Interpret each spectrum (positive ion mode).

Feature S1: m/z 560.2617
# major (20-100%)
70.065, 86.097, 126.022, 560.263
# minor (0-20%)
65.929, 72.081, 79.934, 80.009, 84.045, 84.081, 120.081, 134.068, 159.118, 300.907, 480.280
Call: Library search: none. No confident formula. By mass alone: 120.081 C8H10N+, 86.097 C5H12N+, 84.045 C4H6NO+, 72.081 C4H10N+, 70.065 C4H8N+. RT 3.8 min.

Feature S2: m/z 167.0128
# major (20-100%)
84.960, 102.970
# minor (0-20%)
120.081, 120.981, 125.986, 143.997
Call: Reads as inorganic or metal-containing ion. Estimated probability 0.80. RT 3.9 min.

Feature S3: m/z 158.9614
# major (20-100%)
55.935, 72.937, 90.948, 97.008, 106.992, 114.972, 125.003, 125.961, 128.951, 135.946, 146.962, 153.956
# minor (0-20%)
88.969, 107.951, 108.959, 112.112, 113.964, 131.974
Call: Reads as inorganic or metal-containing ion. Estimated probability 0.80. RT 3.9 min.

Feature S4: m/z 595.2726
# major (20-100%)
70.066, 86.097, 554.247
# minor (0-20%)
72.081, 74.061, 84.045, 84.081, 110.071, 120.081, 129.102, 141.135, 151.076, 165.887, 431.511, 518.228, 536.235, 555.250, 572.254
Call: Best ion formula, uncertain: C26H47N2O9S2+. This ion alone may not settle the call. Estimated probability 0.58. RT 3.9 min.

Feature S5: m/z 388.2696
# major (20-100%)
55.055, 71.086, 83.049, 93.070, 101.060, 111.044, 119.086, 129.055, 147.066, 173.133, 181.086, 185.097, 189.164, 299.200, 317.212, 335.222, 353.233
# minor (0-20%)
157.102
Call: Tentatively 6-keto-PGF1a, CCCCCC(O)C=CC1C(O)CC(O)C1CC(=O)CCCCC(=O)O (C20H34O6, [M+NH4]+). Estimated probability 0.60. RT 3.9 min.
Possible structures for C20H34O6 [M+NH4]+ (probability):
- 6-keto-PGF1a, CCCCCC(O)C=CC1C(O)CC(O)C1CC(=O)CCCCC(=O)O, p=60%
- CCCCCC(O)C=CC1C(O)CC2OC(C(O)CCCC(=O)O)CC21, p=5%
- CCCCCC=CCC(O)C=CC(O)C1CC(O)C(CCCC(=O)O)O1, p=4%
- something else, p=31%

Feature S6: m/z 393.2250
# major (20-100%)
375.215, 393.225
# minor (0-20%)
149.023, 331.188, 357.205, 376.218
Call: Tentatively 6-keto-PGF1a, CCCCCC(O)C=CC1C(O)CC(O)C1CC(=O)CCCCC(=O)O (C20H34O6, [M+Na]+). Estimated probability 0.65. RT 3.9 min.
Possible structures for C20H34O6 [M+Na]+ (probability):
- 6-keto-PGF1a, CCCCCC(O)C=CC1C(O)CC(O)C1CC(=O)CCCCC(=O)O, p=65%
- TXB2, CCCCCC(O)C=CC1OC(O)CC(O)C1CC=CCCCC(=O)O, p=12%
- 19R-Hydroxy-PGE1, CC(O)CCCC(O)C=CC1C(O)CC(=O)C1CCCCCCC(=O)O, p=6%
- something else, p=17%

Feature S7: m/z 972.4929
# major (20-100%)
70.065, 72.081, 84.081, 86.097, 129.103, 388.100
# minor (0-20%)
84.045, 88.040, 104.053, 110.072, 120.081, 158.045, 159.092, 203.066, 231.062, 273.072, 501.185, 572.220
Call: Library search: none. No confident formula. By mass alone: 129.103 C6H13N2O+, 86.097 C5H12N+, 84.081 C5H10N+, 72.081 C4H10N+, 70.065 C4H8N+. RT 3.9 min.

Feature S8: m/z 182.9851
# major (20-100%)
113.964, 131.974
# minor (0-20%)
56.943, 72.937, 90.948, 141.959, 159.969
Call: Reads as inorganic or metal-containing ion. Estimated probability 0.80. RT 4.0 min.

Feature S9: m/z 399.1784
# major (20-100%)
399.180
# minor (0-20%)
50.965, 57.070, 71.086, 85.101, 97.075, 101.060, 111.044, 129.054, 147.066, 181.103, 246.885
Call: Best ion formula, uncertain: C21H28NaO6+. This scan alone may not settle the call. Estimated probability 0.74. RT 4.0 min.

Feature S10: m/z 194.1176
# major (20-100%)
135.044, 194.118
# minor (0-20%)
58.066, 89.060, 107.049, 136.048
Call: Tentatively (4-carboxyphenyl)methyl-trimethylazanium, C[N+](C)(C)Cc1ccc(C(=O)O)cc1 (C11H16NO2, [M]+). Estimated probability 0.58. RT 4.0 min.
Possible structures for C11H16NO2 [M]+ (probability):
- (4-carboxyphenyl)methyl-trimethylazanium, C[N+](C)(C)Cc1ccc(C(=O)O)cc1, p=58%
- (3-carboxyphenyl)methyl-trimethylazanium, C[N+](C)(C)Cc1cccc(C(=O)O)c1, p=6%
- something else, p=36%

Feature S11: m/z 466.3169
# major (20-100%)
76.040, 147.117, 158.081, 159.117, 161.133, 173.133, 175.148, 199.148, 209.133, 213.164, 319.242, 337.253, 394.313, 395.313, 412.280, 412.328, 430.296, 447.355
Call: Main product ions: 337.253 C24H33O+, 76.040 C2H6NO2+. Tentatively glycohyocholic acid, CC(CCC(=O)NCC(=O)O)C1CCC2C3C(O)C(O)C4CC(O)CCC4(C)C3CCC12C (C26H43NO6, [M+H]+). Likely class: Steroids and steroid derivatives. Estimated probability 0.66. RT 4.0 min.
Possible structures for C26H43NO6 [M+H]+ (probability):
- glycohyocholic acid, CC(CCC(=O)NCC(=O)O)C1CCC2C3C(O)C(O)C4CC(O)CCC4(C)C3CCC12C, p=66%
- something else, p=34%

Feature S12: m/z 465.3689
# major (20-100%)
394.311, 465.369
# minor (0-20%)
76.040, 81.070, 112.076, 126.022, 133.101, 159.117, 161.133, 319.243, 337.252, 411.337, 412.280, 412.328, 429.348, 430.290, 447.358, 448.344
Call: [M+H]+ of C27H48N2O4; probably 1,3-diaminopropane-CA, CC(CCC(=O)NCCCN)C1CCC2C3C(O)CC4CC(O)CCC4(C)C3CC(O)C12C or a near isomer. Likely class: Steroids and steroid derivatives. This scan alone may not settle the call. Estimated probability 0.78. RT 4.0 min.
Possible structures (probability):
- 1,3-diaminopropane-CA, CC(CCC(=O)NCCCN)C1CCC2C3C(O)CC4CC(O)CCC4(C)C3CC(O)C12C as [M+H]+, p=9%
- CC(CCC(=O)NCCCN)C1CCC2C3C(O)C(O)C4CC(O)CCC4(C)C3CCC12C as [M+H]+ (in silico), p=6%
- CC(CCC(=O)NC1CC1)C1CCC2C3C(O)CC4CC(O)CCC4(C)C3CC(O)C12C as [M+NH4]+, p=4%
- something else, p=81%

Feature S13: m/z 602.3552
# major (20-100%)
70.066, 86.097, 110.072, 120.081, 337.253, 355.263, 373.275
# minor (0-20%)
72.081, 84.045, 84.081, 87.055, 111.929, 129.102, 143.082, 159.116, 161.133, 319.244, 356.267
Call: Best ion formula, uncertain: C31H48N5O7+. This ion alone may not settle the call. Estimated probability 0.61. RT 4.0 min.

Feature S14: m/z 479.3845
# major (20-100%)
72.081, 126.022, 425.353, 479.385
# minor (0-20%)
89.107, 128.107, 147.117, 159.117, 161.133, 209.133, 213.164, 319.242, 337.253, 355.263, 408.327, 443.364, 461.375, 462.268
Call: Peaks explained: 461.375 C28H49N2O3+, 443.364 C28H47N2O2+, 425.353 C28H45N2O+, 408.327 C28H42NO+, 161.133 C12H17+, 72.081 C4H10N+. [M+H]+ of C28H50N2O4; probably Putrescine-CA, CC(CCC(=O)NCCCCN)C1CCC2C3C(O)CC4CC(O)CCC4(C)C3CC(O)C12C or a near isomer. Likely class: Steroids and steroid derivatives. Estimated probability 0.84. RT 4.1 min.
Possible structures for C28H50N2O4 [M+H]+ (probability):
- Putrescine-CA, CC(CCC(=O)NCCCCN)C1CCC2C3C(O)CC4CC(O)CCC4(C)C3CC(O)C12C, p=15%
- CC(CCC(=O)NCCCCN)C1CCC2C3C(O)C(O)C4CC(O)CCC4(C)C3CCC12C (in silico), p=7%
- something else, p=78%

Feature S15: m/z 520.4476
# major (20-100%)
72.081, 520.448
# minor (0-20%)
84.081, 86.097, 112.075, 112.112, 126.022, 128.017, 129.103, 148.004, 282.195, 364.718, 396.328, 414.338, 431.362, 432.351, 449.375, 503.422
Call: Likely formula C31H57N3O3 ([M+H]+, ion C31H58N3O3+). RT 4.1 min.

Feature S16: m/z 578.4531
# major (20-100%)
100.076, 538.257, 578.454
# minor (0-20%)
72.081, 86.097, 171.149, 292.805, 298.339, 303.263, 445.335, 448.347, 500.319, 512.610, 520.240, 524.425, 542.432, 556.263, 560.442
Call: Likely formula C33H59N3O5 ([M+H]+, ion C33H60N3O5+). Likely class: Steroids and steroid derivatives. This scan alone may not settle the call. Estimated probability 0.93. RT 4.1 min.
Possible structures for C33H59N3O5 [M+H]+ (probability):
- N-acetyl-spermidine-CA, CC(=O)NCCCCNCCCNC(=O)CCC(C)C1CCC2C3C(O)CC4CC(O)CCC4(C)C3CC(O)C12C, p=10%
- CC(=O)NCCCNCCCCNC(=O)CCC(C)C1CCC2C3C(O)CC4CC(O)CCC4(C)C3CC(O)C12C (in silico), p=8%
- CC(=O)NCCCCNCCCNC(=O)CCC(C)C1CCC2C3C(O)C(O)C4CC(O)CCC4(C)C3CCC12C, p=8%
- something else, p=74%

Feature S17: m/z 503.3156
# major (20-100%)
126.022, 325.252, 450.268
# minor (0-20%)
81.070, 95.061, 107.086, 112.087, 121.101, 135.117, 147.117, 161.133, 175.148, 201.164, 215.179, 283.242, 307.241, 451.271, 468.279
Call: Assigned ions: 450.268 C25H40NO4S+, 325.252 C23H33O+, 201.164 C15H21+, 126.022 C2H8NO3S+. Tentatively CC(CC(=O)NCCS(=O)(=O)O)C1CCC2C3C(O)CC4CC(O)CCC4(C)C3CCC12C (C25H43NO6S, [M+NH4]+). Likely class: Steroids and steroid derivatives. Estimated probability 0.59. RT 4.1 min.
Possible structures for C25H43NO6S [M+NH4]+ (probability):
- CC(CC(=O)NCCS(=O)(=O)O)C1CCC2C3C(O)CC4CC(O)CCC4(C)C3CCC12C, p=59%
- CC(CC(=O)NCCS(=O)(=O)O)C1CCC2C1C(C)CC1C2C(O)CC2CC(O)CCC21C, p=8%
- something else, p=33%

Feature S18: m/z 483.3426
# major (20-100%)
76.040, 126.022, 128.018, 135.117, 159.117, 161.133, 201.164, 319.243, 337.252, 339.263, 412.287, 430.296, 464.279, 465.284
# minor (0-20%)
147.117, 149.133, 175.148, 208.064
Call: [M+NH4]+ of C26H43NO6; probably glycocholic acid, CC(CCC(=O)NCC(=O)O)C1CCC2C3C(O)CC4CC(O)CCC4(C)C3CC(O)C12C or a near isomer. Likely class: Steroids and steroid derivatives. Estimated probability 0.79. RT 4.1 min.
Possible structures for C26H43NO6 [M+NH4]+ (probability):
- glycohyocholic acid, CC(CCC(=O)NCC(=O)O)C1CCC2C3C(O)C(O)C4CC(O)CCC4(C)C3CCC12C, p=15%
- CC(CCC(=O)NCC(=O)O)C1CCC2C3(O)CCC4CC(O)CCC4(C)C3CC(O)C12C, p=7%
- glycocholic acid, CC(CCC(=O)NCC(=O)O)C1CCC2C3C(O)CC4CC(O)CCC4(C)C3CC(O)C12C, p=6%
- CC(CCC(=O)NCC(=O)O)C1CCC2C3CC(O)C4CC(O)CCC4(C)C3CC(O)C12C, p=4%
- something else, p=68%

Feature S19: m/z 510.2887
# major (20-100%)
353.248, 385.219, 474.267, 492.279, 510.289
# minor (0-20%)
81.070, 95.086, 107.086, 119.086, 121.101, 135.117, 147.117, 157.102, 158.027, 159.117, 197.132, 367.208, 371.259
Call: Best ion formula, uncertain: C27H44NO6S+. This scan alone may not settle the call. Estimated probability 0.86. RT 4.1 min.

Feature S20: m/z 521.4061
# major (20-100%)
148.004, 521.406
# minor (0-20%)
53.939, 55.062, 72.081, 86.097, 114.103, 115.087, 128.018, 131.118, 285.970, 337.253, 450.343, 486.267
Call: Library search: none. No confident formula. By mass alone: 131.118 C6H15N2O+, 115.087 C5H11N2O+, 114.103 C5H12N3+, 86.097 C5H12N+, 72.081 C4H10N+. RT 4.2 min.

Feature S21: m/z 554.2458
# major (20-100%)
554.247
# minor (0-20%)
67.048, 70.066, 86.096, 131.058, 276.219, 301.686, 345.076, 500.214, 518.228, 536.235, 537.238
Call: Best ion formula, uncertain: C27H37N3NaO8+. This ion alone may not settle the call. Estimated probability 0.51. RT 4.2 min.

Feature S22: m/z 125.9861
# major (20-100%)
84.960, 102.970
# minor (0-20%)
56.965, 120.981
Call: Reads as calcium adduct ion (CaC3H4NO2+). Estimated probability 0.65. RT 4.2 min.

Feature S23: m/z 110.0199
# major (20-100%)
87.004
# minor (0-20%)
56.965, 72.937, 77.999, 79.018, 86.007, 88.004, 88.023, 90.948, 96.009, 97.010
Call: Reads as magnesium adduct ion (MgC2H4N3O+). This scan alone may not settle the call. Estimated probability 0.90. RT 4.2 min.

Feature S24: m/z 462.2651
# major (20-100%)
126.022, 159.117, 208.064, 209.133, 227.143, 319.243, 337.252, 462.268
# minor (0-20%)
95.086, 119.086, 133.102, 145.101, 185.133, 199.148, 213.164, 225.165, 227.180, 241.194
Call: Best ion formula, uncertain: C26H40NO4S+. Estimated probability 0.64. RT 4.3 min.

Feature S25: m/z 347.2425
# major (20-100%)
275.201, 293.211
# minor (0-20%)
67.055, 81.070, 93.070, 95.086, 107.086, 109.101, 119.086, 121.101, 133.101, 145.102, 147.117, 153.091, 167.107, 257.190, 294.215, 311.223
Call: Likely formula C18H34O6 ([M+H]+, ion C18H35O6+). Estimated probability 1.00. RT 4.3 min.
Possible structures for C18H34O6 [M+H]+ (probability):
- Phloionic acid, O=C(O)CCCCCCCC(O)C(O)CCCCCCCC(=O)O, p=30%
- something else, p=70%
